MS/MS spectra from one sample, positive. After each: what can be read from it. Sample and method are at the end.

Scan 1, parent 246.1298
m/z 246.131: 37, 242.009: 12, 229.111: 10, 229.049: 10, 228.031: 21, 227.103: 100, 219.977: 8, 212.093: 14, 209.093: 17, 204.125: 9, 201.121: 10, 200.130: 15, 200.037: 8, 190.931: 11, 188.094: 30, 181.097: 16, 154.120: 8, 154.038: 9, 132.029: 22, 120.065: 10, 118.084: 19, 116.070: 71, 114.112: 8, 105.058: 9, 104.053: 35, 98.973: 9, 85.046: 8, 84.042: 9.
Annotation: Small ions: 120.065 C4H10NO3+. Retention 41 s.

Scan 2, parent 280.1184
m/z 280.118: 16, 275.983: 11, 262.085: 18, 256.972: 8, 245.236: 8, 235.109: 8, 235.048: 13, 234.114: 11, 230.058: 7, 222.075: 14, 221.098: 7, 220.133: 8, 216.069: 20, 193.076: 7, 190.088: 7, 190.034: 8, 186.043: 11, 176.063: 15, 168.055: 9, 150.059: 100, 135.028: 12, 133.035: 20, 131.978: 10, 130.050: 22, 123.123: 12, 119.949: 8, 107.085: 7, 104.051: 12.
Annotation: Precursor loses CH2O2 to 234.114. Peaks explained: 222.075 C11H12NO4+, 135.028 C4H7O5+, 130.050 C5H8NO3+. Ion formula probably C14H18NO5+. Retention 80 s.

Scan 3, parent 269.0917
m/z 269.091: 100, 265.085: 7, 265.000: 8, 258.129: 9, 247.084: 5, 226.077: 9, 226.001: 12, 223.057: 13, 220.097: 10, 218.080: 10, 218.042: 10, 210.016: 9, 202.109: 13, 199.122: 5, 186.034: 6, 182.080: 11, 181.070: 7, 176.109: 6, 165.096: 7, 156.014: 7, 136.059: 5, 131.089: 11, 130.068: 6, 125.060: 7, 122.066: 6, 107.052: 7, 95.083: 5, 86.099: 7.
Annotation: The ion is C13H14N2NaO3+. Another ion of the same compound would help confirm this. Retention 161 s.

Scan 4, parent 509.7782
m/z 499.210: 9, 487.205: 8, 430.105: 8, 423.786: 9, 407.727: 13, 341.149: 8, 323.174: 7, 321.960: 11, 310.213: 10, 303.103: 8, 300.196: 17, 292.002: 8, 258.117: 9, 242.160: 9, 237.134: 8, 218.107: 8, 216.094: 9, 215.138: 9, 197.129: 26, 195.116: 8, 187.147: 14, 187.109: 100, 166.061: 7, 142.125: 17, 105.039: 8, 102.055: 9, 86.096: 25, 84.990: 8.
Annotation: Small ions: 102.055 C4H8NO2+, 86.096 C5H12N+. Commonly read as 86.096 (leucine or isoleucine immonium), though other structures fit. Retention 164 s.

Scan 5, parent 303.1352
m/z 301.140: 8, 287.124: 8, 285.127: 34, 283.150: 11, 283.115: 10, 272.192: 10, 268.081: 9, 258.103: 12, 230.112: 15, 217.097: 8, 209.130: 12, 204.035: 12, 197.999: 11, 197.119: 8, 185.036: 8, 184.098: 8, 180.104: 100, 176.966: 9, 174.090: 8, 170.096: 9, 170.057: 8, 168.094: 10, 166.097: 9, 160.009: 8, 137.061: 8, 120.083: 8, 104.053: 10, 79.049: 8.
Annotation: Ion formula probably C16H19N2O4+. A better scan would help confirm this. Some main peaks are unassigned, so the spectrum may be mixed. Retention 178 s.

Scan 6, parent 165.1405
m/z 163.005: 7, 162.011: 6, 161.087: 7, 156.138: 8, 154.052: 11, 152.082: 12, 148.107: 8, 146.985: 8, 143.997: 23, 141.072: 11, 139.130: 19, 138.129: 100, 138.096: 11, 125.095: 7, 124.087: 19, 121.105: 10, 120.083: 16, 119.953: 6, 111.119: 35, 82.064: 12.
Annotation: Precursor loses HCN to 138.129, C2H7N to 120.083. Small ions: 138.129 C9H16N+. Retention 245 s.

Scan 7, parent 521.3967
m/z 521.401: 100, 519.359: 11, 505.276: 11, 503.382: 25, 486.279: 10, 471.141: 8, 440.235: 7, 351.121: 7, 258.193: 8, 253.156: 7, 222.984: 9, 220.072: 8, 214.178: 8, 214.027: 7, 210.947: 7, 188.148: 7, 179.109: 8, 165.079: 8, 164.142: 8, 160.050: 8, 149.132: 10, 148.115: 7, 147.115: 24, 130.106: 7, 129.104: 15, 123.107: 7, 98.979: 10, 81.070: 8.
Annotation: Small ions: 149.132 C11H17+, 129.104 C6H13N2O+, 81.070 C6H9+. Retention 248 s.

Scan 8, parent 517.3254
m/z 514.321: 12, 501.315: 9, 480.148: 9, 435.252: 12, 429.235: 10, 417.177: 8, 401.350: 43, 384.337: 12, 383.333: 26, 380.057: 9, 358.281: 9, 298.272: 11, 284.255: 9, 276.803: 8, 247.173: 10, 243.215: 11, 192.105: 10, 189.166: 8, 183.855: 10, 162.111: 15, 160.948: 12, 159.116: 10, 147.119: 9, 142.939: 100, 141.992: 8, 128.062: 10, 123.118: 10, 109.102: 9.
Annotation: Small ions: 159.116 C12H15+, 123.118 C9H15+, 109.102 C8H13+. Retention 269 s.

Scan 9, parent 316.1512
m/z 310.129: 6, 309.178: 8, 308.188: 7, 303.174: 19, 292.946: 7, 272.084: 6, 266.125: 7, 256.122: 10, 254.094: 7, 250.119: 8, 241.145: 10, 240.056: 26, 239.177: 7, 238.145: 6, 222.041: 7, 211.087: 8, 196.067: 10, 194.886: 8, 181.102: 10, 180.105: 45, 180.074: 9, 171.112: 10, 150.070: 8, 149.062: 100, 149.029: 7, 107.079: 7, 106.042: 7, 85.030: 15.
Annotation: Small ions: 85.030 C4H5O2+. Retention 282 s.

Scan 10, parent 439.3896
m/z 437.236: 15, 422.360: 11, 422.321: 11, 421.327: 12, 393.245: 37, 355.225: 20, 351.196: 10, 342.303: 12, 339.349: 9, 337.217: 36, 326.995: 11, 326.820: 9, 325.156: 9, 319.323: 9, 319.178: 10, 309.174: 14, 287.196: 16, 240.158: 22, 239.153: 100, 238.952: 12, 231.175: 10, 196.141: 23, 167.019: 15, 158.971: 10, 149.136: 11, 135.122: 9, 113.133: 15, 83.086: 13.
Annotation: Small ions: 113.133 C8H17+, 83.086 C6H11+. Retention 404 s.

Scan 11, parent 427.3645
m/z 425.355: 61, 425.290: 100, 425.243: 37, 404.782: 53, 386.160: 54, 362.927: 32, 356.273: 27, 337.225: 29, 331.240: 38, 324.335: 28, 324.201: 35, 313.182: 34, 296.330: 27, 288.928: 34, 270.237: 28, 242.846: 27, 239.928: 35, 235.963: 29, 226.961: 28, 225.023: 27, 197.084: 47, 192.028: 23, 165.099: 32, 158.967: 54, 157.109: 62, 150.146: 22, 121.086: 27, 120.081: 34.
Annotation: Small ions: 121.086 C5H13O3+, 120.081 C8H10N+. Commonly read as 120.081 (phenylalanine immonium), though other structures fit. Retention 439 s.

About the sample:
Species: Homo sapiens
Instrument: impact
Study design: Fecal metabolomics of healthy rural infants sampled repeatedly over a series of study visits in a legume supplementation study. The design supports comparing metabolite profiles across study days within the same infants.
Run details: method: C18 reverse phase, ESI positive, Maxis Impact HD; time: day 6; extract: ethanol-water (9:1); material: feces; clinical group: healthy
Title: Malawi Legume Study
